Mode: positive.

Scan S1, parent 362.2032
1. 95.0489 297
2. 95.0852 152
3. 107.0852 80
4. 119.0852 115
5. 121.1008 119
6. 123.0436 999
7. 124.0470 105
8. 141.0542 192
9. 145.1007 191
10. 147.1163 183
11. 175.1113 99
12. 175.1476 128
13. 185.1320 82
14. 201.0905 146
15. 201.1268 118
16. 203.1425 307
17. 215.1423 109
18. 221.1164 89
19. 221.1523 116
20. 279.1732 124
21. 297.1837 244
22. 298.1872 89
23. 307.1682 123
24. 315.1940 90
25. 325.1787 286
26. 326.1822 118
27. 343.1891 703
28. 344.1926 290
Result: Composition C21H29O5+; not identified further. What was isolated is the M+1 isotope of that ion. tR 5.3 min.

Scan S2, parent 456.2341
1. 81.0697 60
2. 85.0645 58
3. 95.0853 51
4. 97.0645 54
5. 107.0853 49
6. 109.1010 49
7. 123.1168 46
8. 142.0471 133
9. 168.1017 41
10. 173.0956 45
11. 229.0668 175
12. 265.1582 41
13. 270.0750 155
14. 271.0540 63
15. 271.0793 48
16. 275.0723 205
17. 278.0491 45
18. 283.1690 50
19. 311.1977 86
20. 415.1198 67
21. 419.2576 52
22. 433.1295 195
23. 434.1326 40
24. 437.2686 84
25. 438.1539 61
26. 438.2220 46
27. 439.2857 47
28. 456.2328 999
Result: Composition C24H35NNaO6+; not identified further. This scan alone may not settle the call. tR 5.3 min.

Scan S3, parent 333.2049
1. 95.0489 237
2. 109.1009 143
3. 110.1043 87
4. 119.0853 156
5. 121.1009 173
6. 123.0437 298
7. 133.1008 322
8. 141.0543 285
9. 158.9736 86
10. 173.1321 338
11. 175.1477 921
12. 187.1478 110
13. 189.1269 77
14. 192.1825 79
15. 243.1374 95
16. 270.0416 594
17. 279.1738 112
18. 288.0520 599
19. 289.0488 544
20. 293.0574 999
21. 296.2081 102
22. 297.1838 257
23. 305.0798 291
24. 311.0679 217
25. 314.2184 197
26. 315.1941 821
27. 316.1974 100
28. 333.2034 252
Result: Likely formula C20H28O4 ([M+H]+, ion C20H29O4+). tR 5.3 min.
Assigned peaks: 95.0489 = C6H7O+ | 109.1009 = C8H13+ | 119.0853 = C9H11+ | 121.1009 = C9H13+ | 123.0437 = C7H7O2+ | 133.1008 = C10H13+ | 141.0543 = C7H9O3+ (C13H20O lost) | 173.1321 = C13H17+ (C7H12O4 lost) | 175.1477 = C13H19+ (C7H10O4 lost) | 187.1478 = C14H19+ (C6H10O4 lost) | 189.1269 = C13H17O+ (C7H12O3 lost) | 243.1374 = C16H19O2+ (C4H10O2 lost) | 279.1738 = C20H23O+ (3 H2O lost) | 297.1838 = C20H25O2+ (2 H2O lost) | 315.1941 = C20H27O3+ (H2O lost) | 333.2034 = precursor

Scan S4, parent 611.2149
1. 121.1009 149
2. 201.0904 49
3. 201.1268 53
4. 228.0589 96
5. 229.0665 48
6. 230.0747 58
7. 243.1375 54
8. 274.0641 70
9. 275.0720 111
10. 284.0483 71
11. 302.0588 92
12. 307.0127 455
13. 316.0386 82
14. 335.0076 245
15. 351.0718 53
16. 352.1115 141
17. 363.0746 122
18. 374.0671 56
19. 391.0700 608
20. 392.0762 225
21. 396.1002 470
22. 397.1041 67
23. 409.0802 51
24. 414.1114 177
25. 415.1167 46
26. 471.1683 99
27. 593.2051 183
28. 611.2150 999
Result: Mass differences fit H2O to 593.2051. Fragments with one fitting formula: 121.1009 C9H13+. Ranked ion formulas (unconfirmed): C30H35N4O8S+ (97% of fragment height). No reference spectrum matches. tR 5.3 min.

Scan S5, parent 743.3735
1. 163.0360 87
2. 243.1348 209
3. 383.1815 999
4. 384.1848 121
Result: Ion formula probably C42H56NaO10+. Likely class: Naphthopyrans. tR 5.3 min.
Assigned peaks: 163.0360 = C7H8NaO3+ | 243.1348 = C14H20NaO2+ | 383.1815 = C21H28NaO5+

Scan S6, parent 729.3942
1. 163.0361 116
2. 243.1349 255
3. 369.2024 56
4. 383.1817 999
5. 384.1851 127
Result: Ion formula probably C42H58NaO9+. Another ion of the same compound would help confirm this. tR 5.3 min.
Assigned peaks: 163.0361 = C7H8NaO3+ | 243.1349 = C14H20NaO2+ | 369.2024 = C21H30NaO4+ | 383.1817 = C21H28NaO5+

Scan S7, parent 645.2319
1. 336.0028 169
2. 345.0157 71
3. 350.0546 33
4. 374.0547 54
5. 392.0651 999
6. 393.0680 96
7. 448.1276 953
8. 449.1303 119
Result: Ion formula probably C33H39O13+. What was isolated is the M+2 isotope of that ion. tR 5.3 min.

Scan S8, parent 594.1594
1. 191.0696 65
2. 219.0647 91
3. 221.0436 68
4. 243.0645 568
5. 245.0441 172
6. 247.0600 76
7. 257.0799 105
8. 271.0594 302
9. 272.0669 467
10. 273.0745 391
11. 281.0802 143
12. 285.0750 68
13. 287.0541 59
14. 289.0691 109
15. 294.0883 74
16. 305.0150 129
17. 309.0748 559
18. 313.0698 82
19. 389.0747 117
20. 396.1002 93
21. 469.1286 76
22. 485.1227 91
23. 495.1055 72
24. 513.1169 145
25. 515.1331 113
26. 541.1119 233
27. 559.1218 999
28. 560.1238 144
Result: Likely formula C30H24O12 ([M+NH4]+, ion C30H28NO12+). tR 5.3 min.
Assigned peaks: 191.0696 = C11H11O3+ | 219.0647 = C12H11O4+ | 221.0436 = C11H9O5+ | 243.0645 = C14H11O4+ | 245.0441 = C13H9O5+ | 247.0600 = C13H11O5+ | 257.0799 = C15H13O4+ | 271.0594 = C15H11O5+ | 272.0669 = C15H12O5+• | 273.0745 = C15H13O5+ | 281.0802 = C17H13O4+ | 285.0750 = C16H13O5+ | 287.0541 = C15H11O6+ | 289.0691 = C15H13O6+ | 305.0150 = C13H7NO8+• | 309.0748 = C18H13O5+ | 313.0698 = C17H13O6+ | 469.1286 = C28H21O7+ (C2H7NO5 lost) | 485.1227 = C28H21O8+ (C2H7NO4 lost) | 495.1055 = C29H19O8+ (CH9NO4 lost) | 513.1169 = C29H21O9+ (CH7NO3 lost) | 515.1331 = C29H23O9+ (CH5NO3 lost) | 541.1119 = C30H21O10+ (2 H2O + NH3 lost) | 559.1218 = C30H23O11+ (H2O + NH3 lost)

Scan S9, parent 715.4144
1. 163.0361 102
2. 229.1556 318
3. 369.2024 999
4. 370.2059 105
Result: Ion formula probably C42H60NaO8+. tR 5.4 min.
Assigned peaks: 163.0361 = C7H8NaO3+ | 229.1556 = C14H22NaO+ | 369.2024 = C21H30NaO4+

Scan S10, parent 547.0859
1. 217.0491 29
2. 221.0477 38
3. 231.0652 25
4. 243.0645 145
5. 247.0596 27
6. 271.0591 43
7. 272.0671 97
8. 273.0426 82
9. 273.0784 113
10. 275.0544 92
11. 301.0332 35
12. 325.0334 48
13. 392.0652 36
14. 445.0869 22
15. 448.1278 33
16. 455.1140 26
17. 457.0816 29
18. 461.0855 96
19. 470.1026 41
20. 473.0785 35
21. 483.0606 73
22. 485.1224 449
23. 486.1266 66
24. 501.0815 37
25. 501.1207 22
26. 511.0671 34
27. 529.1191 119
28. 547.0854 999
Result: Likely formula C28H18O12 ([M+H]+, ion C28H19O12+). tR 5.4 min.

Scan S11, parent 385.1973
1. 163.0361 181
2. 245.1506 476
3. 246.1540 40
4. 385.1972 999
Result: Likely formula C21H30O5 ([M+Na]+, ion C21H30NaO5+). tR 5.4 min.
Assigned peaks: 163.0361 = C7H8NaO3+ | 245.1506 = C14H22NaO2+ (C7H8O3 lost) | 385.1972 = precursor
Chance of each structure for C21H30O5 [M+Na]+: Talarolutin A, CC1CC(=O)C2=C(O1)OC1(C)CCC3C(C)(C)C(O)CC(=O)C3(C)C1C2, p=6% | CC1CC(=O)C2=C(O1)OC1(C)CCC3(O)C(C)(C)CCC(=O)C3(C)C1C2, p=4% | not listed, p=90%

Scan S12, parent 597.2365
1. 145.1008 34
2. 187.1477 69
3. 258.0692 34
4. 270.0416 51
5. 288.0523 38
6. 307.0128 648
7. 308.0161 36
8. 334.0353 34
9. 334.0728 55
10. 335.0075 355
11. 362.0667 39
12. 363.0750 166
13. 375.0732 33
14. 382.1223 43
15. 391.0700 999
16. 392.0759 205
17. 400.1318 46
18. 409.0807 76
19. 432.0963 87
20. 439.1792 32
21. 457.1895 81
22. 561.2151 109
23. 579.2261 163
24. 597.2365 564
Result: Mass differences fit H2O to 579.2261, 2 H2O to 561.2151. Ranked ion formulas (unconfirmed): C30H37N4O7S+ (100% of fragment height). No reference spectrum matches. tR 5.4 min.

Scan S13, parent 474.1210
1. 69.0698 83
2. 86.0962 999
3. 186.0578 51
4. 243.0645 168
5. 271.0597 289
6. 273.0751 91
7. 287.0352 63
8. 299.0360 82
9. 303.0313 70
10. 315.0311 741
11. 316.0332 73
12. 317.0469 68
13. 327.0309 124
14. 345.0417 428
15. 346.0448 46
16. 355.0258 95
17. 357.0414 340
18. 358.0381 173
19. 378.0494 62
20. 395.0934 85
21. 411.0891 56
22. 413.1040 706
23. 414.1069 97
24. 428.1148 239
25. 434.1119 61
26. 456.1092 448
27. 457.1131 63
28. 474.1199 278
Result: Mass differences fit CH2O2 to 428.1148. Ranked ion formulas (unconfirmed): C17H25NNaO13+ (94% of fragment height); C23H24NO8S+ (94% of fragment height). The first would be C17H25NO13 as [M+Na]+. Under C17H25NNaO13+: fragments: 456.1092 C17H23NNaO12+, 428.1148 C16H23NNaO11+, 413.1040 C16H22NaO11+, 411.0891 C16H20NaO11+, 395.0934 C16H20NaO10+, 358.0381 C11H13NNaO11+, 357.0414 C12H14NaO11+, 355.0258 C12H12NaO11+, 345.0417 C11H14NaO11+, 327.0309 C11H12NaO10+, 317.0469 C10H14NaO10+, 315.0311 C10H12NaO10+, 303.0313 C9H12NaO10+, 299.0360 C10H12NaO9+, 273.0751 C15H13O5+, 271.0597 C15H11O5+, 243.0645 C14H11O4+, 86.0962 C5H12N+, 69.0698 C5H9+. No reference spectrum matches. tR 5.4 min.

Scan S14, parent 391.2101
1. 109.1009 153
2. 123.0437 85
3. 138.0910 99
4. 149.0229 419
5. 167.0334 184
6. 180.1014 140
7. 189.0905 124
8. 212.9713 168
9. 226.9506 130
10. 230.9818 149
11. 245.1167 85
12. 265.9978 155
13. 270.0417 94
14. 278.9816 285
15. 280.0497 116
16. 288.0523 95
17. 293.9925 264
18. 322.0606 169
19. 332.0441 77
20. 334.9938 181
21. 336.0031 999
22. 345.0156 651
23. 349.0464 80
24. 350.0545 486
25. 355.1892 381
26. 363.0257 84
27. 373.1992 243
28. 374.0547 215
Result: Likely metal adduct ion. tR 5.4 min.

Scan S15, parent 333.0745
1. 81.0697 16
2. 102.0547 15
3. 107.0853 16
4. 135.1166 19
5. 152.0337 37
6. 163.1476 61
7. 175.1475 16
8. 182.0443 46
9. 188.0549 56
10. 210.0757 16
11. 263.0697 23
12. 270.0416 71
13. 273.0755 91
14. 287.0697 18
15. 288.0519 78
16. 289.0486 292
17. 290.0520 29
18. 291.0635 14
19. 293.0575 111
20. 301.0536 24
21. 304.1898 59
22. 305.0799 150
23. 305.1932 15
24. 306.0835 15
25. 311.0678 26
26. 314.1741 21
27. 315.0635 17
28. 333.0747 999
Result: Likely formula C20H12O5 ([M+H]+, ion C20H13O5+). tR 5.4 min.

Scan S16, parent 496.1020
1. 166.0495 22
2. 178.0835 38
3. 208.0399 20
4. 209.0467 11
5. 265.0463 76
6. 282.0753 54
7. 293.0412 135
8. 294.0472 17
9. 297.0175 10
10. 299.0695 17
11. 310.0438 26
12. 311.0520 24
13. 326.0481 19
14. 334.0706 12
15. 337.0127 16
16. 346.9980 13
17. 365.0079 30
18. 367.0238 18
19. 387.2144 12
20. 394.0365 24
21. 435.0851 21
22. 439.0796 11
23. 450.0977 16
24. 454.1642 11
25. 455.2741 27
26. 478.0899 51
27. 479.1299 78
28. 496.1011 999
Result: Mass differences fit CH2O2 to 450.0977. No formula scored well. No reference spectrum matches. tR 5.4 min.

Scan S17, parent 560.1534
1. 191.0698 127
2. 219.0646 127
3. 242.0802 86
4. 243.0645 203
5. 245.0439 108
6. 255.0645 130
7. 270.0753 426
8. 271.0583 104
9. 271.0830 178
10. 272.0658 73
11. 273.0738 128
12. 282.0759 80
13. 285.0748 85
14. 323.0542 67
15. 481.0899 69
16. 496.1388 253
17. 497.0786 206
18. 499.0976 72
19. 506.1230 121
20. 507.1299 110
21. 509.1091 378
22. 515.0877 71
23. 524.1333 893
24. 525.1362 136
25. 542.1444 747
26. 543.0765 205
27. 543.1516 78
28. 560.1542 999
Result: [M+H]+ of C30H25NO10; a weak lead is COc1cc(O)c2c(c1)C1=CC3=Nc4cc(C)c(-c5cc(OC)cc(O)c5C(=O)O)cc4OC3(O)CC1(C)OC2=O or something close to it. Likely class: Benzoxazines. tR 5.4 min.
Assigned peaks: 191.0698 = C11H11O3+ | 219.0646 = C12H11O4+ | 242.0802 = C14H12NO3+ | 243.0645 = C14H11O4+ | 245.0439 = C13H9O5+ | 255.0645 = C15H11O4+ | 270.0753 = C15H12NO4+ | 271.0830 = C15H13NO4+• | 282.0759 = C16H12NO4+ | 285.0748 = C16H13O5+ | 323.0542 = C18H11O6+ | 481.0899 = C28H17O8+ (C2H9NO2 lost) | 496.1388 = C29H22NO7+ (CH2O2 + H2O lost) | 506.1230 = C30H20NO7+ (3 H2O lost) | 507.1299 = C30H21NO7+• | 509.1091 = C29H19NO8+• | 524.1333 = C30H22NO8+ (2 H2O lost) | 542.1444 = C30H24NO9+ (H2O lost) | 560.1542 = precursor
Chance of each structure for C30H25NO10 [M+H]+: COc1cc(O)c2c(c1)C1=CC3=Nc4cc(C)c(-c5cc(OC)cc(O)c5C(=O)O)cc4OC3(O)CC1(C)OC2=O, p=41% | not listed, p=59%

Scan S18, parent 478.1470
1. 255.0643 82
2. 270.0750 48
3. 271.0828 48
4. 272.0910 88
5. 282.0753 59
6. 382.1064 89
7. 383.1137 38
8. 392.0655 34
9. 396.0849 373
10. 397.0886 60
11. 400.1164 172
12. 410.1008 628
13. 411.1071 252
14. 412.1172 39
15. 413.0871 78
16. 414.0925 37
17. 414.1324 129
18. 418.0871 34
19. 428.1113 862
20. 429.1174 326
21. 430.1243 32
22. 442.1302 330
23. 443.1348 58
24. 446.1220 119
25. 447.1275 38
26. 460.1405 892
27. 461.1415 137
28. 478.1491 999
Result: Likely formula C26H23NO8 ([M+H]+, ion C26H24NO8+). tR 5.4 min.
Assigned peaks: 255.0643 = C15H11O4+ | 270.0750 = C15H12NO4+ | 272.0910 = C15H14NO4+ | 282.0753 = C16H12NO4+ (C10H12O4 lost) | 382.1064 = C24H16NO4+ (C2H8O4 lost) | 396.0849 = C24H14NO5+ (C2H10O3 lost) | 400.1164 = C24H18NO5+ (C2H6O3 lost) | 410.1008 = C25H16NO5+ (CH8O3 lost) | 412.1172 = C25H18NO5+ (CH6O3 lost) | 414.1324 = C25H20NO5+ (CH2O2 + H2O lost) | 428.1113 = C25H18NO6+ (CH6O2 lost) | 446.1220 = C25H20NO7+ (CH4O lost) | 478.1491 = precursor

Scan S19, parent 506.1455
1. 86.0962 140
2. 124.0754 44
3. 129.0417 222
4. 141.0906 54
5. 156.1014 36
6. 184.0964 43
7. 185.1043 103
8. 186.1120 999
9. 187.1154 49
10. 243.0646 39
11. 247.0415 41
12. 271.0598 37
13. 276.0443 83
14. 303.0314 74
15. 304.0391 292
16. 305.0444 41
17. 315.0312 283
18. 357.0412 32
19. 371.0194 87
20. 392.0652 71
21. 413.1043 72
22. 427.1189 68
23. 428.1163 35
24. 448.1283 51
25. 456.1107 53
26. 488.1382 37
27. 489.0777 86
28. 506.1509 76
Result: Fragments with one fitting formula: 141.0906 C8H13O2+, 86.0962 C5H12N+. No formula scored well. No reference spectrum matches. tR 5.5 min.

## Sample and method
Sample origin: Alternaria
Instrument: Q Exactive
Study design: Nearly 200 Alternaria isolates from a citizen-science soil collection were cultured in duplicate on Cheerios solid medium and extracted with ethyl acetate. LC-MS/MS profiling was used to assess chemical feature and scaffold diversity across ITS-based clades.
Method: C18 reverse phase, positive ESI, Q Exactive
Time: 3 weeks
Extract: ethyl acetate
Material: fungal culture extract
Title: Chemical and Genetic Fungal Diversity
